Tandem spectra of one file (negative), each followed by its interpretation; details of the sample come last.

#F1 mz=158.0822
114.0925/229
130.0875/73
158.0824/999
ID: Likely formula C7H13NO3 ([M-H]-, ion C7H12NO3-). Class: Carboxylic acids and derivatives. (p = 0.99).
Peak formulas, by exact mass: 114.0925 C6H12NO- loss of CO2; 130.0875 C6H12NO2- loss of CO; 158.0824 precursor
Possible structures for C7H13NO3 [M-H]- (probability): 19% 2-formamido-4-methylpentanoic acid, CC(C)CC(NC=O)C(=O)O; 10% 2-formamido-3-methylpentanoic acid, CCC(C)C(NC=O)C(=O)O; 9% 3-amino-5-methyl-2-oxohexanoic acid, CC(C)CC(N)C(=O)C(=O)O; 5% 2-[formyl(methyl)amino]pentanoic acid, CCCC(C(=O)O)N(C)C=O; 57% other

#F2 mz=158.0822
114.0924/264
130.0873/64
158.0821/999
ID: Likely formula C7H13NO3 ([M-H]-, ion C7H12NO3-). Class: Carboxylic acids and derivatives. (p = 0.99).
Peak formulas, by exact mass: 114.0924 C6H12NO- loss of CO2; 130.0873 C6H12NO2- loss of CO; 158.0821 precursor
Possible structures for C7H13NO3 [M-H]- (probability): 19% 2-formamido-4-methylpentanoic acid, CC(C)CC(NC=O)C(=O)O; 10% 2-formamido-3-methylpentanoic acid, CCC(C)C(NC=O)C(=O)O; 9% 3-amino-5-methyl-2-oxohexanoic acid, CC(C)CC(N)C(=O)C(=O)O; 5% 2-[formyl(methyl)amino]pentanoic acid, CCCC(C(=O)O)N(C)C=O; 57% other

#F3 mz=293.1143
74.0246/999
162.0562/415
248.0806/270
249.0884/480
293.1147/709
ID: Likely formula C14H18N2O5 ([M-H]-, ion C14H17N2O5-). Class: Carboxylic acids and derivatives. (p = 0.80).
Peak formulas, by exact mass: 74.0246 C2H4NO2-; 162.0562 C9H8NO2-; 248.0806 C12H12N2O4-•; 249.0884 C12H13N2O4- loss of C2H4O; 293.1147 precursor

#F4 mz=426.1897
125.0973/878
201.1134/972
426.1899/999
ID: A weak lead: LPC 9:1;O2, C17H34NO9P, [M-H]-. (p = 0.60).
Peak formulas, by exact mass: 125.0973 C8H13O-; 201.1134 C10H17O4-; 426.1899 precursor

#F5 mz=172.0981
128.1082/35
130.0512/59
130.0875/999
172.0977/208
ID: Tentatively N-acetyl-l-leucine, CC(=O)NC(CC(C)C)C(=O)O or a related isomer (C8H15NO3, [M-H]-). (p = 0.51).
Peak formulas, by exact mass: 130.0512 C5H8NO3- loss of C3H6; 130.0875 C6H12NO2- loss of C2H2O; 172.0977 precursor
Possible structures for C8H15NO3 [M-H]- (probability): 51% N-acetyl-l-leucine, CC(=O)NC(CC(C)C)C(=O)O; 9% N-Acetyl-allo-isoleucine, CCC(C)C(NC(C)=O)C(=O)O; 3% N-acetyl-d-norleucine, CCCCC(NC(C)=O)C(=O)O; 37% other

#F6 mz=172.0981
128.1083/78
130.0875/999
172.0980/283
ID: Tentatively N-acetyl-l-leucine, CC(=O)NC(CC(C)C)C(=O)O or a related isomer (C8H15NO3, [M-H]-). Class: Carboxylic acids and derivatives. (p = 0.52).
Peak formulas, by exact mass: 128.1083 C7H14NO- loss of CO2; 130.0875 C6H12NO2- loss of C2H2O; 172.0980 precursor
Possible structures for C8H15NO3 [M-H]- (probability): 52% N-acetyl-l-leucine, CC(=O)NC(CC(C)C)C(=O)O; 19% N-Acetyl-allo-isoleucine, CCC(C)C(NC(C)=O)C(=O)O; 29% other

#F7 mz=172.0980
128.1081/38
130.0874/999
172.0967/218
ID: Tentatively N-acetyl-l-leucine, CC(=O)NC(CC(C)C)C(=O)O or a related isomer (C8H15NO3, [M-H]-). (p = 0.52).
Peak formulas, by exact mass: 130.0874 C6H12NO2- loss of C2H2O; 172.0967 precursor
Possible structures for C8H15NO3 [M-H]- (probability): 52% N-acetyl-l-leucine, CC(=O)NC(CC(C)C)C(=O)O; 19% N-Acetyl-allo-isoleucine, CCC(C)C(NC(C)=O)C(=O)O; 29% other

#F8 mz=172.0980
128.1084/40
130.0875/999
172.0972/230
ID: Tentatively N-acetyl-l-leucine, CC(=O)NC(CC(C)C)C(=O)O or a related isomer (C8H15NO3, [M-H]-). Class: Carboxylic acids and derivatives. (p = 0.52).
Peak formulas, by exact mass: 128.1084 C7H14NO- loss of CO2; 130.0875 C6H12NO2- loss of C2H2O; 172.0972 precursor
Possible structures for C8H15NO3 [M-H]- (probability): 52% N-acetyl-l-leucine, CC(=O)NC(CC(C)C)C(=O)O; 19% N-Acetyl-allo-isoleucine, CCC(C)C(NC(C)=O)C(=O)O; 29% other

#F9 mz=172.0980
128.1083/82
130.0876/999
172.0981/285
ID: Tentatively N-acetyl-l-leucine, CC(=O)NC(CC(C)C)C(=O)O or a related isomer (C8H15NO3, [M-H]-). Class: Carboxylic acids and derivatives. (p = 0.52).
Peak formulas, by exact mass: 128.1083 C7H14NO- loss of CO2; 130.0876 C6H12NO2- loss of C2H2O; 172.0981 precursor
Possible structures for C8H15NO3 [M-H]- (probability): 52% N-acetyl-l-leucine, CC(=O)NC(CC(C)C)C(=O)O; 19% N-Acetyl-allo-isoleucine, CCC(C)C(NC(C)=O)C(=O)O; 29% other

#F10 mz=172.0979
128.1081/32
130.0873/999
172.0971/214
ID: Tentatively N-acetyl-l-leucine, CC(=O)NC(CC(C)C)C(=O)O or a related isomer (C8H15NO3, [M-H]-). Class: Carboxylic acids and derivatives. (p = 0.52).
Peak formulas, by exact mass: 130.0873 C6H12NO2- loss of C2H2O; 172.0971 precursor
Possible structures for C8H15NO3 [M-H]- (probability): 52% N-acetyl-l-leucine, CC(=O)NC(CC(C)C)C(=O)O; 19% N-Acetyl-allo-isoleucine, CCC(C)C(NC(C)=O)C(=O)O; 29% other

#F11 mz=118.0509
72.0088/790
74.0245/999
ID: [M-H]- of C4H9NO3: threonine, CC(O)C(N)C(=O)O. (p = 0.93).
Peak formulas, by exact mass: 72.0088 C2H2NO2- loss of C2H6O; 74.0245 C2H4NO2- glycinate
Possible structures for C4H9NO3 [M-H]- (probability): 93% threonine, CC(O)C(N)C(=O)O; 7% other

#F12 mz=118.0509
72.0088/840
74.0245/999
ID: [M-H]- of C4H9NO3: threonine, CC(O)C(N)C(=O)O. Class: Carboxylic acids and derivatives. (p = 0.93).
Peak formulas, by exact mass: 72.0088 C2H2NO2- loss of C2H6O; 74.0245 C2H4NO2- glycinate
Possible structures for C4H9NO3 [M-H]- (probability): 93% threonine, CC(O)C(N)C(=O)O; 7% other

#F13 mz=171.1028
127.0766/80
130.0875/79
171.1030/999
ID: Ion formula probably C9H15O3-. (p = 0.83).
Peak formulas, by exact mass: 127.0766 C7H11O2- loss of C2H4O; 171.1030 precursor

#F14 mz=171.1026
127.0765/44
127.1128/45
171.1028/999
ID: Ion formula probably C9H15O3-. This scan alone may not settle the call. (p = 0.81).
Peak formulas, by exact mass: 127.0765 C7H11O2- loss of C2H4O; 127.1128 C8H15O- loss of CO2; 171.1028 precursor

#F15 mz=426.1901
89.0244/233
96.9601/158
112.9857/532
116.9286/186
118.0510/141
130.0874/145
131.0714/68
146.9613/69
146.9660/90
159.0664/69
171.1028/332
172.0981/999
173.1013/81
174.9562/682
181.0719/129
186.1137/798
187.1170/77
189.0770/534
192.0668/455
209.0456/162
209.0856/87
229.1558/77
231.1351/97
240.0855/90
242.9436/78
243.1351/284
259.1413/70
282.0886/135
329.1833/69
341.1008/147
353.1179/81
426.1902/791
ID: A weak lead: LPC 9:1;O2, C17H34NO9P, [M-H]-. This scan alone may not settle the call. (p = 0.56).
Peak formulas, by exact mass: 89.0244 C3H5O3-; 118.0510 C4H8NO3-; 130.0874 C6H12NO2-; 131.0714 C6H11O3-; 159.0664 C7H11O4-; 171.1028 C9H15O3-; 172.0981 C8H14NO3-; 181.0719 C6H13O6-; 186.1137 C9H16NO3-; 189.0770 C8H13O5-; 192.0668 C10H10NO3-; 209.0456 C10H9O5-; 341.1008 C12H22O9P- loss of C5H11N; 426.1902 precursor
